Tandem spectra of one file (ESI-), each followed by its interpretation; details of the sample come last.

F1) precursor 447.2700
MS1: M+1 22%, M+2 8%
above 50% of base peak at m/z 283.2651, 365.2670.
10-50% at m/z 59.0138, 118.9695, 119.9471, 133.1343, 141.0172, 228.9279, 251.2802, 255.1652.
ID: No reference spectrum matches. Formula: undetermined. Retention time: 24.6 min. CE 30.

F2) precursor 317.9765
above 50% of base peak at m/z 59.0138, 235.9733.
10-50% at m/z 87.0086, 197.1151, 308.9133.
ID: Probably not a sample metabolite as such: salt cluster ion, C6H11NO8PNaK-. A better scan would help confirm this. Confidence 0.93. Retention time: 24.6 min. CE 30.

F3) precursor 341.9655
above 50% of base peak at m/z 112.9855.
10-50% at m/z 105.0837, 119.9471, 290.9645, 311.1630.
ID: Reads as inorganic or metal-containing ion. Confidence 0.65. The spectrum may be mixed. Retention time: 24.6 min. CE 30.

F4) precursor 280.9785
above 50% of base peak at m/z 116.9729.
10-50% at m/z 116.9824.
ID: Probably not a sample metabolite as such: salt cluster ion, C6H9O6ClNa3-. Confidence 0.94. The spectrum may be mixed. Retention time: 24.6 min. CE 30.

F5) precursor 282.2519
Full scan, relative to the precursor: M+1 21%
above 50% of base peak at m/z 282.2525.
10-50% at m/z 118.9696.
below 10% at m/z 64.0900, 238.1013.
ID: Ion formula probably C18H33O2-. What was isolated is the M+1 isotope of that ion. Retention time: 24.7 min. CE 30.

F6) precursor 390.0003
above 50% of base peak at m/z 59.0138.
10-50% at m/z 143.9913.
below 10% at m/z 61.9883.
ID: Probably not a sample metabolite as such: salt cluster ion, C8H12NO11Na4-. Confidence 0.97. The spectrum may be mixed. Retention time: 24.6 min. CE 30.

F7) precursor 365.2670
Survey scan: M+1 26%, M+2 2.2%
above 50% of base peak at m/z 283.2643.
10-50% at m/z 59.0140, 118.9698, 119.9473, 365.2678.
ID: Ion formula probably C20H38NaO4-. This ion alone may not settle the call. Confidence 0.84. Retention time: 24.7 min. CE 30.

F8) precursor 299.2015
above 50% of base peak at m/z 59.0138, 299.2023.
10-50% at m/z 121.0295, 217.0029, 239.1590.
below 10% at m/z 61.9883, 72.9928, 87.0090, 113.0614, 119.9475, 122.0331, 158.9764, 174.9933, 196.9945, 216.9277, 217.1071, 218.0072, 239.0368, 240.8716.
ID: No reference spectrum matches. Formula: undetermined. The spectrum may be mixed. Retention time: 24.6 min. CE 30.

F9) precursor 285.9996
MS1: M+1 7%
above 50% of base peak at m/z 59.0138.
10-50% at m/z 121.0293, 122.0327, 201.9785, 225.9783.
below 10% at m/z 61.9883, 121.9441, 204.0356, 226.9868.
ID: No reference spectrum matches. Formula candidates: C5H10N3O7P2- 0.22; C7H10Cl2N3O5- 0.15. Precursor loses C2H4O2 to 225.9783. Retention time: 24.7 min. CE 30.

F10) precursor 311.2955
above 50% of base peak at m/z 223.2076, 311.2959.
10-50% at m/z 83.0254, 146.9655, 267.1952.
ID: Ion formula probably C20H39O2-. The spectrum may be mixed. Retention time: 24.7 min. CE 30.

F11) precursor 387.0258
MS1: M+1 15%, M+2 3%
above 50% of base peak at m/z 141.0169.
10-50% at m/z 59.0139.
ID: Probably not a sample metabolite as such: salt cluster ion, C10H15O10Na4-. A better scan would help confirm this. Confidence 0.86. Retention time: 24.7 min. CE 30.

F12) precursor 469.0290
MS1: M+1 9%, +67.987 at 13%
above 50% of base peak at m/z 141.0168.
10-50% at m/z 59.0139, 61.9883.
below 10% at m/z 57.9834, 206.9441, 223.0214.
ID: Probably not a sample metabolite as such: salt cluster ion, C12H18O12Na5-. Confidence 0.92. Retention time: 24.6 min. CE 30.

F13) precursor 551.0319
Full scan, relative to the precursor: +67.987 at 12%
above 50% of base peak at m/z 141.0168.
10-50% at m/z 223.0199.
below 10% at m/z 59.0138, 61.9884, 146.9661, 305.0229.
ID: Probably not a sample metabolite as such: salt cluster ion, C14H21O14Na6-. Confidence 0.94. Retention time: 24.6 min. CE 30.

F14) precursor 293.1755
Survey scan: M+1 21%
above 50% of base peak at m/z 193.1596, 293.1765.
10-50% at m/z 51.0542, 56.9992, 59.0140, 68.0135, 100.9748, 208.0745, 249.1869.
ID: Main product ions: 249.1869 C16H25O2-, 193.1596 C13H21O-. Likely formula C17H26O4 ([M-H]-, ion C17H25O4-). Confidence 0.78. Retention time: 24.7 min. CE 30.

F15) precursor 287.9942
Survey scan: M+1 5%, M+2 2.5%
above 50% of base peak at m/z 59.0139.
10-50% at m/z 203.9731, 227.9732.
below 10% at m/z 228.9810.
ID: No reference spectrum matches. Formula candidates: C8H8N3O5P2- 0.68. The first would be C8H9N3O5P2 as [M-H]-. If C8H8N3O5P2-: main product ions: 227.9732 C6H4N3O3P2-, 203.9731 C4H4N3O3P2-, 59.0139 C2H3O2-. Precursor loses C2H4O2 to 227.9732. Retention time: 24.6 min. CE 30.

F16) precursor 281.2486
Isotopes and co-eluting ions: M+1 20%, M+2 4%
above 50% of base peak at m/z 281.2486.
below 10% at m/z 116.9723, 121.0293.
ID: Ion formula probably C18H33O2-. A better scan would help confirm this. Retention time: 24.7 min. CE 30.

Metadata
Organism or sample type: Caenorhabditis elegans
Instrument: Thermo Orbitrap ID-X Tribrid
Run details: method: negative mode lipidomics, C18; time: day 1 adult; medium: NGM plates with OP50, 51 mM NaCl; genotype: osm-8(dr170) ptr-23(dr180) double mutant; material: whole worms (day 1 adults); sample source: C.Elegans tissue
Project: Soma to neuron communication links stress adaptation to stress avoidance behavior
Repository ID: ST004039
